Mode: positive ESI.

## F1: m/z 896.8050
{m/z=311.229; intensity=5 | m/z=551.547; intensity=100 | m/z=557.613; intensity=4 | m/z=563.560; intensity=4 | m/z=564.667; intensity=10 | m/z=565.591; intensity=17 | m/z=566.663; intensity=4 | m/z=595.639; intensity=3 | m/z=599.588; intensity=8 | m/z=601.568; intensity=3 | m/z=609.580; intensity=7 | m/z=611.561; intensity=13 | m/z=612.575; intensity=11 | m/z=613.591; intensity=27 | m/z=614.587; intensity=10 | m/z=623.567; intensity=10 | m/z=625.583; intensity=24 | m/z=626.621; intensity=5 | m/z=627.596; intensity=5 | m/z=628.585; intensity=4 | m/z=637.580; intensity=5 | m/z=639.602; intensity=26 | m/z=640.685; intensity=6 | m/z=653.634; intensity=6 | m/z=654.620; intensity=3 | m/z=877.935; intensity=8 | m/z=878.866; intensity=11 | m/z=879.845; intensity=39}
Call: Ion formula probably C58H106NO5+. A better scan would help confirm this. tR 71.8 min.

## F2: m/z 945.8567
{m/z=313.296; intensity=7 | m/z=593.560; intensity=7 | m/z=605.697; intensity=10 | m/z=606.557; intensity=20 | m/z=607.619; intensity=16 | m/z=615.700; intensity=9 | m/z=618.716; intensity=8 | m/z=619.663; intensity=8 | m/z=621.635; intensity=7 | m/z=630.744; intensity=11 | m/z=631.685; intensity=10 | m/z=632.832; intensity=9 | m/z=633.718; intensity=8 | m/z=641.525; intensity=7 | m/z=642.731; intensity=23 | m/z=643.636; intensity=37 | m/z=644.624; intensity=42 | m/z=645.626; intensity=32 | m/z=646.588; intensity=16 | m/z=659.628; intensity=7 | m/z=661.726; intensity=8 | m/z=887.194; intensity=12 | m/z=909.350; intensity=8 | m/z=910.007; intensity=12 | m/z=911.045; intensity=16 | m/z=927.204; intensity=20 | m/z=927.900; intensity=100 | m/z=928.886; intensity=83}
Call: Ion formula probably C59H113N2O6+. Another ion of the same compound would help confirm this. tR 71.9 min.

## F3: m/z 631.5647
{m/z=135.041; intensity=7 | m/z=137.073; intensity=3 | m/z=149.081; intensity=9; id=C6H13O4+ | m/z=151.069; intensity=4 | m/z=163.098; intensity=5 | m/z=165.191; intensity=4 | m/z=177.211; intensity=4 | m/z=179.146; intensity=4 | m/z=191.157; intensity=3 | m/z=193.146; intensity=3 | m/z=205.214; intensity=3 | m/z=209.134; intensity=2 | m/z=219.200; intensity=2 | m/z=237.192; intensity=3 | m/z=247.254; intensity=17 | m/z=265.252; intensity=75; id=C18H33O+ | m/z=275.292; intensity=20 | m/z=293.320; intensity=100; id=C21H41+ | m/z=303.332; intensity=2 | m/z=321.328; intensity=18 | m/z=323.349; intensity=3 | m/z=339.352; intensity=11 | m/z=349.339; intensity=32 | m/z=367.372; intensity=17 | m/z=539.697; intensity=5 | m/z=557.637; intensity=31 | m/z=575.747; intensity=7 | m/z=613.689; intensity=5}
Call: Ion formula probably C41H75O4+. Confidence 0.80. tR 71.9 min.

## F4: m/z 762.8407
{m/z=184.074; intensity=1 | m/z=268.301; intensity=1 | m/z=296.332; intensity=1; id=C20H42N+ | m/z=450.505; intensity=1 | m/z=478.536; intensity=1 | m/z=492.552; intensity=1; id=C34H70N+ | m/z=506.567; intensity=17; id=C35H72N+ | m/z=507.570; intensity=5 | m/z=510.563; intensity=2; id=C34H72NO+ | m/z=520.583; intensity=1 | m/z=534.599; intensity=9; id=C37H76N+ | m/z=535.602; intensity=3 | m/z=538.594; intensity=1; id=C36H76NO+ | m/z=744.835; intensity=7; id=C52H106N+ (H2O lost) | m/z=745.839; intensity=3 | m/z=762.845; intensity=100; id=precursor}
Call: Tentatively hexadecyl-hydroxy-dioctadecylazanium, CCCCCCCCCCCCCCCCCC[N+](O)(CCCCCCCCCCCCCCCC)CCCCCCCCCCCCCCCCCC or a related isomer (C52H108NO, [M]+). Confidence 0.69. tR 71.9 min.
Ranked candidates for C52H108NO [M]+: hexadecyl-hydroxy-dioctadecylazanium, CCCCCCCCCCCCCCCCCC[N+](O)(CCCCCCCCCCCCCCCC)CCCCCCCCCCCCCCCCCC 69%; something else 31%

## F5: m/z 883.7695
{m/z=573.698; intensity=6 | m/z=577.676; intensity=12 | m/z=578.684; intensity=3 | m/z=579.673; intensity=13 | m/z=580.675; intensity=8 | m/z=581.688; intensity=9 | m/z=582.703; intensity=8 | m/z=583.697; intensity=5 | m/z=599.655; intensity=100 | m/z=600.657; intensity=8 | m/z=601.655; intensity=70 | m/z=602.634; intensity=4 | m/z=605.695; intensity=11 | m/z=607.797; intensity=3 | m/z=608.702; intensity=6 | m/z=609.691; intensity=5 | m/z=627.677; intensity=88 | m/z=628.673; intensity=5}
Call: Composition C55H104NaO6+; not identified further. A better scan would help confirm this. tR 72.0 min.

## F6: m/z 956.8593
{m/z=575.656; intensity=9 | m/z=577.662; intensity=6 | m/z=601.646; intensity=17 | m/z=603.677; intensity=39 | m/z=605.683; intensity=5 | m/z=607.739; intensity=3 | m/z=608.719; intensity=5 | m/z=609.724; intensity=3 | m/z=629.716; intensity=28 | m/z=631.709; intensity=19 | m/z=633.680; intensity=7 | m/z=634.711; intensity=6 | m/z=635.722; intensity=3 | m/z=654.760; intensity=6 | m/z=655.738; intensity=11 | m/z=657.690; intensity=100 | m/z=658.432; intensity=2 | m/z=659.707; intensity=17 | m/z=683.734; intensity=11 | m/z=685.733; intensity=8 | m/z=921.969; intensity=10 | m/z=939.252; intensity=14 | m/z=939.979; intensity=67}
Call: Ion formula probably C61H114NO6+. tR 72.0 min.

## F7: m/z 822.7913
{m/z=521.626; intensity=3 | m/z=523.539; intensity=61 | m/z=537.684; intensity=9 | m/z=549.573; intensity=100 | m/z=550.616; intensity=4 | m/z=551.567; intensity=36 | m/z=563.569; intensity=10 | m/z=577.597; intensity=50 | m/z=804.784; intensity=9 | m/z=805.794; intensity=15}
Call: Composition C52H104NO5+; not identified further. A better scan would help confirm this. tR 72.1 min.

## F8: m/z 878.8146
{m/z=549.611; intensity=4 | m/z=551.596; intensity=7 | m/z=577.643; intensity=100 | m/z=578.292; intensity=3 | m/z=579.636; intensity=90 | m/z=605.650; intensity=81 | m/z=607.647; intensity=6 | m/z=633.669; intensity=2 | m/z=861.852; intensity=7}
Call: Ion formula probably C55H108NO6+. A better scan would help confirm this. tR 72.1 min.

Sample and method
Species: Homo sapiens
Acquired on: LTQ Orbitrap Velos
Study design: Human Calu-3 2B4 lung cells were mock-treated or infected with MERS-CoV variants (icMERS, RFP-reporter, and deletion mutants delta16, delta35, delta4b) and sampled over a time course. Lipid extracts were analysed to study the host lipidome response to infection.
Treatment: MERS-CoV delta4b mutant infection
Time: 0 hours
Material: Calu-3 2B4 cells
Method: lipidomics, positive mode
Project: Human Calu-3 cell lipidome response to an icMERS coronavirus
